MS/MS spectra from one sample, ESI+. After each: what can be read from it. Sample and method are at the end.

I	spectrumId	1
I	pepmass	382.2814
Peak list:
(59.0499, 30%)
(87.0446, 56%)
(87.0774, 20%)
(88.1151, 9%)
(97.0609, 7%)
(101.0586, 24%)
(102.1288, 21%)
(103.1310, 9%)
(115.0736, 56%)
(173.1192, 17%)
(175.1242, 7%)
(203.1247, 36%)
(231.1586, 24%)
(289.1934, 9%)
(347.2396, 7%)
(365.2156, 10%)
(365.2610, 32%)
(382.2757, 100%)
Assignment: Small ions: 87.0446 C4H7O2+, 59.0499 C3H7O+. Elutes at 453 s.

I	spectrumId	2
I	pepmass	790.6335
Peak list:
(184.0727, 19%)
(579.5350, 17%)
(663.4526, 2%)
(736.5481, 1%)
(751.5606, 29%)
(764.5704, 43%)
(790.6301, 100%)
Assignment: The ion is C44H89NO8P+. Elutes at 457 s.

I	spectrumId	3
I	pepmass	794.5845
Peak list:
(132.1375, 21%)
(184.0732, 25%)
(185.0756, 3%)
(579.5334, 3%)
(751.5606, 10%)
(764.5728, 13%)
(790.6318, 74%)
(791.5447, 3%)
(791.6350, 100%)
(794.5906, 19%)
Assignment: Mass differences fit CH2O to 764.5728. Small ions: 132.1375 C7H18NO+. Elutes at 458 s.

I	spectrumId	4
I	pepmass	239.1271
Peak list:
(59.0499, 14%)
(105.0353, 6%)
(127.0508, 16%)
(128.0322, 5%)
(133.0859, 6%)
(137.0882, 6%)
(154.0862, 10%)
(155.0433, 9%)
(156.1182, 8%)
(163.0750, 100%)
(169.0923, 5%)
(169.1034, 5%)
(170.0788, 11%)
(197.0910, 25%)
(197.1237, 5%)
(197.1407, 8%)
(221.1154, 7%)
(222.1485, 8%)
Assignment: Formula candidates: C13H19O4+ (score 0.53, explains 29%). The first would be C13H18O4 as [M+H]+. Assuming C13H19O4+: main product ions: 163.0750 C10H11O2+, 133.0859 C6H13O3+, 59.0499 C3H7O+. Elutes at 459 s.

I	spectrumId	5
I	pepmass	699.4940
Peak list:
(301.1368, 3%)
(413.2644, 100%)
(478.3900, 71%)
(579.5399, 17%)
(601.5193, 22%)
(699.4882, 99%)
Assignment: Likely the lipid PA 34:0 (C37H73O8P, [M+Na]+). Another ion of the same compound would help confirm this. (p = 0.73). Elutes at 468 s.
Assigned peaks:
m/z 413.2644 C19H42O7P+
m/z 601.5193 C37H70NaO4+
m/z 699.4882 precursor

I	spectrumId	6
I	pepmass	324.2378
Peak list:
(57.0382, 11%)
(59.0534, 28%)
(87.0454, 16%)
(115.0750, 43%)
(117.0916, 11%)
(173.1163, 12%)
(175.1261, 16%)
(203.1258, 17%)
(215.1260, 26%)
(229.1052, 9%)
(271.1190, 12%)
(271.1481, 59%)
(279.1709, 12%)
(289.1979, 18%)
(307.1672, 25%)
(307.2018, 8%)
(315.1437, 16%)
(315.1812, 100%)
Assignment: Ion formula probably C15H34NO6+. A better scan would help confirm this. Much of the strong signal is not assigned to this ion. Elutes at 469 s.

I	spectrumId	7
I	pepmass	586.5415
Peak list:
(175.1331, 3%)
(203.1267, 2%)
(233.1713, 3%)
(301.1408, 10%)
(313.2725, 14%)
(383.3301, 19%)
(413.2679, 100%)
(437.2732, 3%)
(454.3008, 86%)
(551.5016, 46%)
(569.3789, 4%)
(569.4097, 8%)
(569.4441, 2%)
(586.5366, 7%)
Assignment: Ion formula probably C35H72NO5+. Much of the strong signal is not assigned to this ion. Elutes at 478 s.

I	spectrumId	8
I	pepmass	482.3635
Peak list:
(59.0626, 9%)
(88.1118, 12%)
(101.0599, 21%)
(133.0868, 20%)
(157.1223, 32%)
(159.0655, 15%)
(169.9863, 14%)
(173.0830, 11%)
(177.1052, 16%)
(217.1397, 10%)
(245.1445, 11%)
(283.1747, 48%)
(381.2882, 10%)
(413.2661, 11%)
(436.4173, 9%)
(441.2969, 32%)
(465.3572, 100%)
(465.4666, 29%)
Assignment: Small ions: 157.1223 C9H17O2+, 101.0599 C5H9O2+, 88.1118 C5H14N+. Elutes at 490 s.

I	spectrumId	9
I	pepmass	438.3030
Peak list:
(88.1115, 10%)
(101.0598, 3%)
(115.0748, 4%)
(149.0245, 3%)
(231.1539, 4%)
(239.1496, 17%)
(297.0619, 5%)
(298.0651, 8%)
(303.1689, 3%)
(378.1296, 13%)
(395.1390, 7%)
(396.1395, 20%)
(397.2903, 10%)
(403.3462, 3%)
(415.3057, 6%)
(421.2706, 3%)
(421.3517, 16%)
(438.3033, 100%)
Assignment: Small ions: 101.0598 C5H9O2+, 88.1115 C5H14N+. Elutes at 505 s.

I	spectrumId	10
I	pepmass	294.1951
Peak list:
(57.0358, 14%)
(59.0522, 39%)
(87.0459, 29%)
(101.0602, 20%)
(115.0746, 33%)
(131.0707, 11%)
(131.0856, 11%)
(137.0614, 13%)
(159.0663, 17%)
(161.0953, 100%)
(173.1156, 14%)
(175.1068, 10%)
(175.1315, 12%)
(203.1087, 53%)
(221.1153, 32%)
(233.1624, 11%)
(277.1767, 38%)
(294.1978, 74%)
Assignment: Small ions: 131.0856 C10H11+, 101.0602 C5H9O2+. Elutes at 512 s.

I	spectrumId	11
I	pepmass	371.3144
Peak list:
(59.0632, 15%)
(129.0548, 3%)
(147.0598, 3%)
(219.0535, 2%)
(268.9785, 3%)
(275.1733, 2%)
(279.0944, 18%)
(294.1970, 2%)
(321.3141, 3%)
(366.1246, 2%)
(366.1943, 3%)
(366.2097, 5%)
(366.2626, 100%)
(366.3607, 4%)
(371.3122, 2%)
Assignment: Ion formula probably C22H43O4+. Much of the strong signal is not assigned to this ion. Elutes at 513 s.

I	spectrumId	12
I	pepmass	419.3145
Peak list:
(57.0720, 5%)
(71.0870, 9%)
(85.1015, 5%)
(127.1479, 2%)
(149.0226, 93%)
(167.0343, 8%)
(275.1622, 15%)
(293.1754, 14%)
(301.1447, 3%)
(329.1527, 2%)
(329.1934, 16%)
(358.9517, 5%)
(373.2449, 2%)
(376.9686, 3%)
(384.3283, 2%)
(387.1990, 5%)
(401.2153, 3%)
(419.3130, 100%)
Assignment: Small ions: 85.1015 C6H13+. Formula candidates: C26H43O4+ (score 0.49, explains 39%). Elutes at 519 s.

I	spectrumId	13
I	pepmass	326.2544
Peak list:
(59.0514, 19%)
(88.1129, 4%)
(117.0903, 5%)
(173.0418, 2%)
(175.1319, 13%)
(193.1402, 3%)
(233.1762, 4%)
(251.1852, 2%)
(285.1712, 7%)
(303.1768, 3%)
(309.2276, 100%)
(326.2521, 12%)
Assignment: Likely formula C15H32O6 ([M+NH4]+, ion C15H36NO6+). (p = 0.83). Elutes at 529 s.
Chance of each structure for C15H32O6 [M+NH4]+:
OCCCOCCCOCCCOCCCOCCCO 0.18
PPG (5), CC(O)COC(C)COC(C)COC(C)COC(C)CO 0.10
CC(O)COCC(C)OC(C)COCC(C)OC(C)CO 0.07
not listed 0.65
Assigned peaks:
m/z 117.0903 C6H13O2+
m/z 175.1319 C9H19O3+
m/z 309.2276 C15H33O6+
m/z 326.2521 precursor

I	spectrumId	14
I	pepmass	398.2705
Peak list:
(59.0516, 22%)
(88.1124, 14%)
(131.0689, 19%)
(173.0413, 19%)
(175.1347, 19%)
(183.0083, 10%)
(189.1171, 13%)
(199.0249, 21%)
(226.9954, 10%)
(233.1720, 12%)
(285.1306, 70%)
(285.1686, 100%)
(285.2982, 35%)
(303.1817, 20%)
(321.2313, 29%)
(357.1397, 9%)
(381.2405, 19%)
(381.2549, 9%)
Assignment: Small ions: 88.1124 C5H14N+. Elutes at 542 s.

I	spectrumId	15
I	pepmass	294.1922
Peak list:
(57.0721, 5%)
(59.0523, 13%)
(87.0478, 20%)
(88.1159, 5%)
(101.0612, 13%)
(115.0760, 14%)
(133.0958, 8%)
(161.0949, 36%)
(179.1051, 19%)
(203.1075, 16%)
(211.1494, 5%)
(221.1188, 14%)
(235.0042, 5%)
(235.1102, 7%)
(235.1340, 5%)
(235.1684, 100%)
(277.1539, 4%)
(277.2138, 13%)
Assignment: Small ions: 115.0760 C6H11O2+. Elutes at 547 s.

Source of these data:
Sample origin: Mus musculus
Method: QTOF positive mode
Material: lipid standards
Run type: standard
Data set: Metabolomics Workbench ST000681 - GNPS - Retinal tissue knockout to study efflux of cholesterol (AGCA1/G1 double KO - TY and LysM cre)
